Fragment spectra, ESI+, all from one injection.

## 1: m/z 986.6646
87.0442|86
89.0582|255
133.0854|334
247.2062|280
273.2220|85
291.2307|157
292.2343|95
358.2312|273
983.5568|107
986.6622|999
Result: Ion formula probably C49H96NO18+. This scan alone may not settle the call. RT = 6.4 min

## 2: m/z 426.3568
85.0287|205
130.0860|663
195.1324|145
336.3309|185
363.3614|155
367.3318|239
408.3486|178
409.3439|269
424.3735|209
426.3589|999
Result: By mass alone: 130.0860 C6H12NO2+, 85.0287 C4H5O2+. RT = 8.0 min

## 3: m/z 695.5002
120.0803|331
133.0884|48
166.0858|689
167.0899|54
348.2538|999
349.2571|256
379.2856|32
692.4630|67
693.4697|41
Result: C42H67N2O6+; most likely C21H33NO3 as [2M+H]+. No structure assigned. Another ion of the same compound would help confirm this. RT = 6.4 min.
Fragment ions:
  120.0803 C8H10N+
  166.0858 C9H12NO2+
  348.2538 C24H32N2+•

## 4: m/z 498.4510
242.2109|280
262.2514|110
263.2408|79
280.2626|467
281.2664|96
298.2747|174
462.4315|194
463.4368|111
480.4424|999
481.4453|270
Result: Composition C30H60NO4+; not identified further. RT = 7.9 min

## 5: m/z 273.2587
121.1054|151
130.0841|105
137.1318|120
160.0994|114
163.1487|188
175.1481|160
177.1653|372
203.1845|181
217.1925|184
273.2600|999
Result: By mass alone: 137.1318 C10H17+. RT = 7.5 min

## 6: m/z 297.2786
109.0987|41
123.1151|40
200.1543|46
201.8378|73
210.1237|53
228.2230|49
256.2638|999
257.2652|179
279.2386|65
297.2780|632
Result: Composition C19H37O2+; not identified further. Another ion of the same compound would help confirm this. Some main peaks are unassigned, so the spectrum may be mixed. RT = 7.9 min

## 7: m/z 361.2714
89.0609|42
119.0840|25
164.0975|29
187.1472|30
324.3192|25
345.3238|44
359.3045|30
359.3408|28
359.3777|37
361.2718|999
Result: Composition C21H38NaO3+; not identified further. Another ion of the same compound would help confirm this. RT = 7.6 min

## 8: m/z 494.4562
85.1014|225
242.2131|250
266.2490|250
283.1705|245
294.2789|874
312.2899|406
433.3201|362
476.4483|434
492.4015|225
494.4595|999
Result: Composition C31H60NO3+; not identified further. RT = 8.2 min

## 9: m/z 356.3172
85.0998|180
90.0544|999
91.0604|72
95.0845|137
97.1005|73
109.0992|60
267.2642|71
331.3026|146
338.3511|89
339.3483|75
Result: [M+H]+ of C21H41NO3; probably N-Stearoyl alanine, CCCCCCCCCCCCCCCCCC(=O)NC(C)C(=O)O or a near isomer. RT = 7.6 min.
Possible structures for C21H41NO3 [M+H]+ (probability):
  N-Stearoyl alanine, CCCCCCCCCCCCCCCCCC(=O)NC(C)C(=O)O, p=45%
  2-[methyl(octadecanoyl)amino]acetic acid, CCCCCCCCCCCCCCCCCC(=O)N(C)CC(=O)O, p=4%
  none of these, p=51%
Fragment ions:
  90.0544 C3H8NO2+
  95.0845 C7H11+
  97.1005 C7H13+

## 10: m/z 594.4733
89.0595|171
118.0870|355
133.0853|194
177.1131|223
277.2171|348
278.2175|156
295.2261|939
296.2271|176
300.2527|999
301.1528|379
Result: Ion formula probably C35H64NO6+. RT = 6.2 min.
Possible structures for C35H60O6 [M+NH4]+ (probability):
  Daucosterol, CCC(CCC(C)C1CCC2C3CC=C4CC(OC5OC(CO)C(O)C(O)C5O)CCC4(C)C3CCC12C)C(C)C, p=7%
  Schottenol glucoside, CCC(CCC(C)C1CCC2C3=CCC4CC(OC5OC(CO)C(O)C(O)C5O)CCC4(C)C3CCC21C)C(C)C, p=4%
  none of these, p=89%
Fragment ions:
  295.2261 C18H31O3+
  300.2527 C17H34NO3+

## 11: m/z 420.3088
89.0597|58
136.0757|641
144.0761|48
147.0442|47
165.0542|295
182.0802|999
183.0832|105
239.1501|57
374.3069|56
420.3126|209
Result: [M+H]+ of C25H41NO4; probably Tyr-C16:0, CCCCCCCCCCCCCCCC(=O)NC(Cc1ccc(O)cc1)C(=O)O or a near isomer. RT = 6.9 min.
Possible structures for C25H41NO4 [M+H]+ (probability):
  Tyr-C16:0, CCCCCCCCCCCCCCCC(=O)NC(Cc1ccc(O)cc1)C(=O)O, p=79%
  none of these, p=21%
Fragment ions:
  136.0757 C8H10NO+
  147.0442 C9H7O2+
  165.0542 C9H9O3+
  182.0802 C9H12NO3+
  420.3126 C25H42NO4+ (precursor)

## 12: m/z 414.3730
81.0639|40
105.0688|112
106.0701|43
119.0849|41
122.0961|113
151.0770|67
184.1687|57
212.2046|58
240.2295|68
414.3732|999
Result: Ion formula probably C28H48NO+. RT = 8.7 min

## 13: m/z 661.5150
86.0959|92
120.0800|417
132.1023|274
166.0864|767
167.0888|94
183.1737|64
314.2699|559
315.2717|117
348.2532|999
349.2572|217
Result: By mass alone: 120.0800 C8H10N+, 86.0959 C5H12N+. RT = 6.4 min

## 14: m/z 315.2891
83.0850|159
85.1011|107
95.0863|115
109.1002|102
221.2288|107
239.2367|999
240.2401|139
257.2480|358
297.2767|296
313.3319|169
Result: C19H39O3+; most likely C19H38O3 as [M+H]+. No structure assigned. RT = 7.9 min.
Fragment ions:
  83.0850 C6H11+
  85.1011 C6H13+
  109.1002 C8H13+
  239.2367 C16H31O+ (loss of C3H8O2)
  297.2767 C19H37O2+ (loss of H2O)

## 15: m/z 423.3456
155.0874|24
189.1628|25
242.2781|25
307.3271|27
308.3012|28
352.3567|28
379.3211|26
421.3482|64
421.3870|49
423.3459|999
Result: Unassigned. RT = 8.1 min

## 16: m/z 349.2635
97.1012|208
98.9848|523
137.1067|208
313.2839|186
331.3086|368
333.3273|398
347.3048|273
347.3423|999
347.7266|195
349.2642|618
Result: By mass alone: 137.1067 C8H13N2+, 97.1012 C7H13+. RT = 7.3 min

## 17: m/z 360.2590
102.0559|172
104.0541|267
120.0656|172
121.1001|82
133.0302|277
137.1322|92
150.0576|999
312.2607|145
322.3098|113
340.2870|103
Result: By mass alone: 137.1322 C10H17+, 121.1001 C9H13+, 120.0656 C4H10NO3+. RT = 6.7 min

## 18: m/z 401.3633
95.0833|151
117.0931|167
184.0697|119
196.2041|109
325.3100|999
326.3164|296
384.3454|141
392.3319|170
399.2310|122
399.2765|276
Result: Ion formula probably C24H49O4+. RT = 8.8 min

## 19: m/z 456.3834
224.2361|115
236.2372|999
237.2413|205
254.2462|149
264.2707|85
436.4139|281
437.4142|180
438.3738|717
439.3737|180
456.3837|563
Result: Ion formula probably C30H50NO2+. RT = 8.3 min

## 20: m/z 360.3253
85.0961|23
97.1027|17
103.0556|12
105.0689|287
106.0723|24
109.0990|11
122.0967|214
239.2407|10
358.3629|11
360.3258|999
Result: C24H42NO+; most likely C24H41NO as [M+H]+. No structure assigned. This scan alone may not settle the call. RT = 8.1 min.
Possible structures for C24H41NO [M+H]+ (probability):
  C16 0 N-Acyl 2-phenylethylamine, CCCCCCCCCCCCCCCC(=O)NCCc1ccccc1, p=30%
  none of these, p=70%
Fragment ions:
  105.0689 C8H9+
  122.0967 C8H12N+
  360.3258 C24H42NO+ (precursor)

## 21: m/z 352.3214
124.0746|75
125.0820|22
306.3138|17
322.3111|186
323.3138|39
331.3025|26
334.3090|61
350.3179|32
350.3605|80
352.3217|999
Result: Losses from the precursor: H2O to 334.3090. By mass alone: 125.0820 C5H9N4+. RT = 8.3 min

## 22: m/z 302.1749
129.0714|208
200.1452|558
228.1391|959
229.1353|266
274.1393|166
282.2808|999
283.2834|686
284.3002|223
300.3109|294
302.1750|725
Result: Ion formula probably C18H24NO3+. Some main peaks are unassigned, so the spectrum may be mixed. RT = 5.9 min

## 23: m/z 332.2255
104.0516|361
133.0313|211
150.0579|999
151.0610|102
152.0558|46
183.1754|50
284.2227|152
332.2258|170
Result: [M+H]+ of C17H33NO3S; a weak lead is Met-C12:0, CCCCCCCCCCCC(=O)NC(CCSC)C(=O)O or something close to it. This scan alone may not settle the call. RT = 6.1 min.
Possible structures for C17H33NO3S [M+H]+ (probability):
  Met-C12:0, CCCCCCCCCCCC(=O)NC(CCSC)C(=O)O, p=67%
  none of these, p=33%
Fragment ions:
  104.0516 C4H10NS+
  133.0313 C5H9O2S+
  150.0579 C5H12NO2S+
  332.2258 C17H34NO3S+ (precursor)

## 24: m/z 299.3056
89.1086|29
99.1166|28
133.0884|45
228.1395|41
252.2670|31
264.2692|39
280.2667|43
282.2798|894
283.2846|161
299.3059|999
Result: Ion formula probably C18H39N2O+. Another ion of the same compound would help confirm this. RT = 5.9 min

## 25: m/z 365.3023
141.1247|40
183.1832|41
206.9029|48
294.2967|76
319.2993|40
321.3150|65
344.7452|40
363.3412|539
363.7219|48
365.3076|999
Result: No annotation. RT = 8.5 min

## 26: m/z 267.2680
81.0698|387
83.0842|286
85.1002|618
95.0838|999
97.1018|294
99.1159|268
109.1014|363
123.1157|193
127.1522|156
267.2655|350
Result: Composition C18H35O+; not identified further. Another ion of the same compound would help confirm this. RT = 8.2 min

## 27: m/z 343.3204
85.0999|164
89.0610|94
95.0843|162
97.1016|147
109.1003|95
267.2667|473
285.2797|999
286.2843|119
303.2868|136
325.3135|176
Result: By mass alone: 109.1003 C8H13+. RT = 8.5 min

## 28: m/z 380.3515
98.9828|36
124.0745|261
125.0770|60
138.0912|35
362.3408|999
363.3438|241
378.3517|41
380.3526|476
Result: Ion formula probably C24H46NO2+. RT = 8.2 min.
Fragment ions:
  124.0745 C7H10NO+
  362.3408 C24H44NO+ (loss of H2O)
  380.3526 C24H46NO2+ (precursor)

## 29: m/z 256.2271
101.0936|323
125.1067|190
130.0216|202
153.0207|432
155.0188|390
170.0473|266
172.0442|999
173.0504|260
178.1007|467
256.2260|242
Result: Ion formula probably C15H30NO2+. Some main peaks are unassigned, so the spectrum may be mixed. RT = 5.9 min

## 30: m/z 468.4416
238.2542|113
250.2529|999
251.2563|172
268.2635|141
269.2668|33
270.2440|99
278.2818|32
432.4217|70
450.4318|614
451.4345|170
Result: Ion formula probably C29H58NO3+. Another ion of the same compound would help confirm this. RT = 8.6 min.
Fragment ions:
  250.2529 C17H32N+
  268.2635 C17H34NO+

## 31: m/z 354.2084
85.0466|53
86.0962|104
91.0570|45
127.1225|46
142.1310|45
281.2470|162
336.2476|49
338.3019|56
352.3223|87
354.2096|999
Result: By mass alone: 127.1225 C7H15N2+, 86.0962 C5H12N+. RT = 6.1 min

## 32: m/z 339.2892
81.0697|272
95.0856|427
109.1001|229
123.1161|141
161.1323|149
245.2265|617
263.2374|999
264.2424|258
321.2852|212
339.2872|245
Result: Composition C21H39O3+; not identified further. RT = 7.6 min.
Fragment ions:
  81.0697 C6H9+
  95.0856 C7H11+
  109.1001 C8H13+
  123.1161 C9H15+
  161.1323 C12H17+
  245.2265 C18H29+ (loss of C3H10O3)
  339.2872 C21H39O3+ (precursor)

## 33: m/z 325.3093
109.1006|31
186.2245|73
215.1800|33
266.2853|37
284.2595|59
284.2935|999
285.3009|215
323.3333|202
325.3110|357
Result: Ion formula probably C21H41O2+. Another ion of the same compound would help confirm this. Some main peaks are unassigned, so the spectrum may be mixed. RT = 8.5 min

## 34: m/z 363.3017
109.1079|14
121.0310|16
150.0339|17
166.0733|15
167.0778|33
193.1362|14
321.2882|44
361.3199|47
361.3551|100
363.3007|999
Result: No annotation. RT = 7.9 min

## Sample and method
Species: Homo sapiens
Instrument: maXis
Study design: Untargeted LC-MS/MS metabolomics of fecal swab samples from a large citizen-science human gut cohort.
Clinical group: unhealthy (not otherwise specified)
Material: feces
Extract: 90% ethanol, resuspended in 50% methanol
Study: AmericanGut3K dataset
